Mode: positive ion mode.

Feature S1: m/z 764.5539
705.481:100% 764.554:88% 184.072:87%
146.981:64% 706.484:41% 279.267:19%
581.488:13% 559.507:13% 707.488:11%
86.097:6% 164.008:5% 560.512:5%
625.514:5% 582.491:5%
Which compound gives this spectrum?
Tentative composition C42H80NNaO7P+. Estimated probability 0.64. It comes off at 691 s.
Peak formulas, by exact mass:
- m/z 764.554 C42H80NNaO7P+ precursor
- m/z 705.481 C39H71NaO7P+ loss of C3H9N
- m/z 164.008 C2H8NNaO4P+
- m/z 146.981 C2H5NaO4P+
- m/z 86.097 C5H12N+

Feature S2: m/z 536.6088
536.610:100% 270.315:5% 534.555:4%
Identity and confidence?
Tentative composition C37H78N+. This scan alone may not settle the call. Estimated probability 0.82. It comes off at 636 s.
Ranked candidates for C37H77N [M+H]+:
- N-methyl-N-octadecyloctadecan-1-amine, CCCCCCCCCCCCCCCCCCN(C)CCCCCCCCCCCCCCCCCC, p=0.08
- 2-methyl-N-octadecyloctadecan-1-amine, CCCCCCCCCCCCCCCCCCNCC(C)CCCCCCCCCCCCCCCC, p=0.04
- none of these, p=0.88
Peak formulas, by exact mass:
- m/z 536.610 C37H78N+ precursor
- m/z 270.315 C18H40N+

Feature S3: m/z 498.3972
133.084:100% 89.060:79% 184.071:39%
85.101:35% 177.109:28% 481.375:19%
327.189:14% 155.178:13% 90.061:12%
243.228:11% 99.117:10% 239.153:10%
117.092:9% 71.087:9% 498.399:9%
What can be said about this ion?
Small ions: 155.178 C11H23+, 99.117 C7H15+, 89.060 C4H9O2+, 85.101 C6H13+. Possible markers: 89.060 (polyethylene glycol unit). No confident formula. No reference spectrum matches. It comes off at 450 s.

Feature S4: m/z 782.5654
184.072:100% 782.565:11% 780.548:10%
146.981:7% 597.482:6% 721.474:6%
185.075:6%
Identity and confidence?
Tentative composition C44H81NO8P+. Likely class: Glycerophospholipids. Estimated probability 0.70. It comes off at 581 s.
Peak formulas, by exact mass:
- m/z 782.565 C44H81NO8P+ precursor
- m/z 184.072 C5H15NO4P+

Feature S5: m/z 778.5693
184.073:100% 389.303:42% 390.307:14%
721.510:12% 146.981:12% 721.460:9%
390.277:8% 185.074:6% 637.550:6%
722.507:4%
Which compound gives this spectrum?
Tentative composition C45H81NO7P+. Likely class: Glycerophospholipids. Estimated probability 0.80. It comes off at 648 s.
Peak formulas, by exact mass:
- m/z 722.507 C41H73NO7P+ loss of C4H8
- m/z 721.510 C42H74O7P+ loss of C3H7N
- m/z 389.303 C25H41O3+
- m/z 184.073 C5H15NO4P+

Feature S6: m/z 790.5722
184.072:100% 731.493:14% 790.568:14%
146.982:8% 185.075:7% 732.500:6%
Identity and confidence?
Tentative composition C44H82NNaO7P+. Likely class: Glycerophospholipids. Estimated probability 0.74. It comes off at 681 s.
Peak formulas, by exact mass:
- m/z 790.568 C44H82NNaO7P+ precursor
- m/z 731.493 C41H73NaO7P+ loss of C3H9N
- m/z 146.982 C2H5NaO4P+

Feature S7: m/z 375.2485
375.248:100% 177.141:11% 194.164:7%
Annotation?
The ion is C21H36NaO4+. This ion alone may not settle the call. It comes off at 462 s.

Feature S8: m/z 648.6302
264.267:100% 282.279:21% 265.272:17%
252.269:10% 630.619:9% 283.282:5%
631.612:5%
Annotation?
Tentatively the lipid Cer 42:2;O2 (C42H81NO3, [M+H]+). Estimated probability 0.61. It comes off at 704 s.
Peak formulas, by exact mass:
- m/z 630.619 C42H80NO2+ loss of H2O
- m/z 282.279 C18H36NO+
- m/z 264.267 C18H34N+
- m/z 252.269 C17H34N+

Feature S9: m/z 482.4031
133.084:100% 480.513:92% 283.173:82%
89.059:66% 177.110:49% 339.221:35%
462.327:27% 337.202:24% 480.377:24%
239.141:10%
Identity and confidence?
The ion is C25H56NO7+. This scan alone may not settle the call. Some main peaks are unassigned, so the spectrum may be mixed. It comes off at 490 s.

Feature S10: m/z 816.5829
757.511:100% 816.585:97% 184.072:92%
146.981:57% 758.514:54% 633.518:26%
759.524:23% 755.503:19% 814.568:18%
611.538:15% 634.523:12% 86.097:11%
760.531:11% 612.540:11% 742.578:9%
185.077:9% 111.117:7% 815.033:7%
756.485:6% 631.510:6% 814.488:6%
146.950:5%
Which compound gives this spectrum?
Tentative composition C46H84NNaO7P+. Likely class: Glycerophospholipids. Estimated probability 0.66. It comes off at 689 s.
Peak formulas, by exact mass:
- m/z 816.585 C46H84NNaO7P+ precursor
- m/z 759.524 C43H77NaO7P+ loss of C3H7N
- m/z 757.511 C43H75NaO7P+ loss of C3H9N
- m/z 742.578 C44H82NNaO4P+ loss of C2H2O3
- m/z 612.540 C35H76NNaO3P+
- m/z 146.981 C2H5NaO4P+
- m/z 111.117 C8H15+
- m/z 86.097 C5H12N+

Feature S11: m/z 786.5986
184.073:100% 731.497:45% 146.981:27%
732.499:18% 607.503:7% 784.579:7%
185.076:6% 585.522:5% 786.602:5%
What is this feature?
Tentative composition C44H85NO8P+. Likely class: Glycerophospholipids. Estimated probability 0.86. It comes off at 706 s.
Peak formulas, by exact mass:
- m/z 786.602 C44H85NO8P+ precursor
- m/z 585.522 C39H69O3+
- m/z 184.073 C5H15NO4P+

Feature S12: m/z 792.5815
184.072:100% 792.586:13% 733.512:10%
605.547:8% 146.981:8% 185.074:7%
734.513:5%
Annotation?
Tentatively the lipid PC O-38:6 (C46H82NO7P, [M+H]+). This scan alone may not settle the call. Estimated probability 0.59. It comes off at 593 s.
Peak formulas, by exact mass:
- m/z 792.586 C46H83NO7P+ precursor
- m/z 734.513 C42H73NO7P+ loss of C4H10
- m/z 733.512 C43H74O7P+ loss of C3H9N
- m/z 605.547 C39H73O4+ loss of C7H10NO3P
- m/z 184.072 C5H15NO4P+

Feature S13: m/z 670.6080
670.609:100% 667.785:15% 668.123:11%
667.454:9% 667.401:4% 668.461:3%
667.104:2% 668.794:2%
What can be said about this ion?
The ion is C42H81NNaO3+. This ion alone may not settle the call. It comes off at 707 s.

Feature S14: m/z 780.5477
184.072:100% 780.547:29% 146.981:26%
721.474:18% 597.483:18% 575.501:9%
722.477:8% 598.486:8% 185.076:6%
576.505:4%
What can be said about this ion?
Tentative composition C42H80NNaO8P+. Likely class: Glycerophospholipids. Estimated probability 0.62. It comes off at 586 s.
Peak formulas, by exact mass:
- m/z 780.547 C42H80NNaO8P+ precursor
- m/z 721.474 C39H71NaO8P+ loss of C3H9N
- m/z 146.981 C2H5NaO4P+

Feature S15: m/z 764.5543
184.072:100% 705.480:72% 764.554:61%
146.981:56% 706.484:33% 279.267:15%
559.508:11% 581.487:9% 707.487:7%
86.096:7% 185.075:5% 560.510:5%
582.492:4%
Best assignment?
Tentative composition C42H80NNaO7P+. Estimated probability 0.64. It comes off at 661 s.
Peak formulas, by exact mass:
- m/z 764.554 C42H80NNaO7P+ precursor
- m/z 705.480 C39H71NaO7P+ loss of C3H9N
- m/z 279.267 C19H35O+
- m/z 146.981 C2H5NaO4P+
- m/z 86.096 C5H12N+

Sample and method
Source given for the study: food metagenome
Acquired on: maXis
This injection: extract: ethanol; method: C18 RP-UHPLC, positive polarity, Bruker maXis Impact; material: spiced, cooked chicken in chicken biryani
Title: GFOP - Food - Plate5 meat
MassIVE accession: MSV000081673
